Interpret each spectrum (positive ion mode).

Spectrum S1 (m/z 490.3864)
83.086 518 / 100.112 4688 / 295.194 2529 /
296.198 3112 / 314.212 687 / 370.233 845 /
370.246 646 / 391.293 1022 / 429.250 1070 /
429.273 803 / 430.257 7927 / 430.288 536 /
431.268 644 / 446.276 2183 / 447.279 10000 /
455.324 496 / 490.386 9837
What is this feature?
By mass alone: 100.112 C6H14N+, 83.086 C6H11+. Retention 2.9 min.

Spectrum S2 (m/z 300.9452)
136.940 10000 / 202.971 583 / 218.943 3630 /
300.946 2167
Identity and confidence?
Likely inorganic or metal-containing ion. Retention 0.5 min.

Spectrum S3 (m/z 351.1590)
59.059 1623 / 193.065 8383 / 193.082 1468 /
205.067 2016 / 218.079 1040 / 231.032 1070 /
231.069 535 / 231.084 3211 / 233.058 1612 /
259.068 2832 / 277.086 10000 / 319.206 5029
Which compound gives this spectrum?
[M+H]+ of C22H22O4; best candidate, uncertain: CCOC(=O)C1C2c3ccccc3C(c3ccccc32)C1C(=O)OCC. Retention 1.1 min.

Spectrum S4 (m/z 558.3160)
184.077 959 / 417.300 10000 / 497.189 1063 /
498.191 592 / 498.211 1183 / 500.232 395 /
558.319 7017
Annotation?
Neutral losses: C2H8NO4P to 417.300. Composition C28H49NO8P+; not identified further. Class: Glycerophospholipids. This scan alone may not settle the call. Retention 2.1 min.

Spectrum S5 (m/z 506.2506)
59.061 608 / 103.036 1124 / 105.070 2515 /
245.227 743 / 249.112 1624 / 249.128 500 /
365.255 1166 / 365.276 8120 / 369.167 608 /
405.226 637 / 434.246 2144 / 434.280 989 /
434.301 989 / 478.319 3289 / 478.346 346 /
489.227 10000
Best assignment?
Neutral losses: NH3 to 489.227. By mass alone: 105.070 C8H9+, 59.061 C2H7N2+. Retention 1.6 min.

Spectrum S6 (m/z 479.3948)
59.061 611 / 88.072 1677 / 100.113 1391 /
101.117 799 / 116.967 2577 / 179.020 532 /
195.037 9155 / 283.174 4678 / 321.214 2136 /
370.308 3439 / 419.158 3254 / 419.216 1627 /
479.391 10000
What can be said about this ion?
Tentative composition C26H55O7+. Another ion of the same compound would help confirm this. Retention 2.6 min.

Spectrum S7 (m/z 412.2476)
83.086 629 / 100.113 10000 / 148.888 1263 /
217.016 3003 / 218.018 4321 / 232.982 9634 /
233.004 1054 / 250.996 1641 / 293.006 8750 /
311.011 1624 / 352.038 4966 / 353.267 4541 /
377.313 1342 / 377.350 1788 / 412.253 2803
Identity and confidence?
By mass alone: 100.113 C6H14N+, 83.086 C6H11+. Retention 3.0 min.

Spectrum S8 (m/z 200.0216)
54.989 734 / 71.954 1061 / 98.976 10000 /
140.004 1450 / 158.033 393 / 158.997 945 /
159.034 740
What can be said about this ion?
Probably not a sample metabolite as such: calcium adduct ion, CaC6H10NO4+. Retention 1.3 min.

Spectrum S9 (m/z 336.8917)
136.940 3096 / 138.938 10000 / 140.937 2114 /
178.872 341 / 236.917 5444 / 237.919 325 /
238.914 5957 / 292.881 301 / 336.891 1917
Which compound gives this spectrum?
Likely inorganic or metal-containing ion. Retention 0.4 min.

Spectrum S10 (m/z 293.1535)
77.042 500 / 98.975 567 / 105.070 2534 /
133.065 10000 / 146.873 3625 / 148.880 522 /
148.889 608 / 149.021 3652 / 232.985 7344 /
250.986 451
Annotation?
Tentative composition C20H21O2+. Retention 1.4 min.

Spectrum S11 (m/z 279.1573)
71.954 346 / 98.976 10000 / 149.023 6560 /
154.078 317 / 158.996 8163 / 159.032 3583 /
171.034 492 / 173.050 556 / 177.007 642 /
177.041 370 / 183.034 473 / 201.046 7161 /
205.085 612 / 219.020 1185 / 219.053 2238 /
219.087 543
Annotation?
Probably not a sample metabolite as such: calcium adduct ion, CaC10H27N2O4+. Retention 2.6 min.

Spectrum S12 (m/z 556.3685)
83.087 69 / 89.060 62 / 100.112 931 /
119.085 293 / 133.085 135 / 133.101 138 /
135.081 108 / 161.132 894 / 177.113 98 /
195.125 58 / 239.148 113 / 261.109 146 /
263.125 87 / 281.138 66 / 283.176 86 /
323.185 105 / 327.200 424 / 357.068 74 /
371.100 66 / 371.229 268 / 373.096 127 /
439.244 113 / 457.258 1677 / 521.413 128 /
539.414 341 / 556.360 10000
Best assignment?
By mass alone: 161.132 C12H17+, 119.085 C9H11+, 100.112 C6H14N+. Retention 1.0 min.

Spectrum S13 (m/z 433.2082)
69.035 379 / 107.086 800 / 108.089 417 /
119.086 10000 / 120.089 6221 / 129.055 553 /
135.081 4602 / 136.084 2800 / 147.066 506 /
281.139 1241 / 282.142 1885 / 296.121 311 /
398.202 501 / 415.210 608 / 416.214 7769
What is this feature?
By mass alone: 135.081 C9H11O+, 119.086 C9H11+, 107.086 C8H11+. Retention 0.6 min.

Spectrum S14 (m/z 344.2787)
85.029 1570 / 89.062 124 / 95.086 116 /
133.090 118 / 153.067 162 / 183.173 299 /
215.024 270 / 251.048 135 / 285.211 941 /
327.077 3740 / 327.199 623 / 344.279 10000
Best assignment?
Composition C19H38NO4+; not identified further. Retention 0.8 min.

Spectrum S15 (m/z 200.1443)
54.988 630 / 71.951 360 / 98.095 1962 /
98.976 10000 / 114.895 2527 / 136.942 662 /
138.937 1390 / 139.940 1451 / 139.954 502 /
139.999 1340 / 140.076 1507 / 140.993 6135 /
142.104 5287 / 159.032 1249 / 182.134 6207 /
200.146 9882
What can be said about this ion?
Neutral losses: H2O to 182.134. By mass alone: 98.095 C6H12N+. Retention 0.4 min.

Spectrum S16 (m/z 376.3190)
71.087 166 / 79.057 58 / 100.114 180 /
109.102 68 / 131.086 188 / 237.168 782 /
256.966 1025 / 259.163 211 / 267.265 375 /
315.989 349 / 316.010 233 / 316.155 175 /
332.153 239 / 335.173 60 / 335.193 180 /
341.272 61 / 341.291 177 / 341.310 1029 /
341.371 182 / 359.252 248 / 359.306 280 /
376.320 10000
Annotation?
By mass alone: 131.086 C10H11+, 109.102 C8H13+. Retention 1.9 min.

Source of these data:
Source: Mus musculus
Method: QTOF positive mode
Genotype: ob/+ heterozygote
Treatment: control diet
Strain: BTBR
Time: 36 weeks of age
Material: sciatic nerve
Title: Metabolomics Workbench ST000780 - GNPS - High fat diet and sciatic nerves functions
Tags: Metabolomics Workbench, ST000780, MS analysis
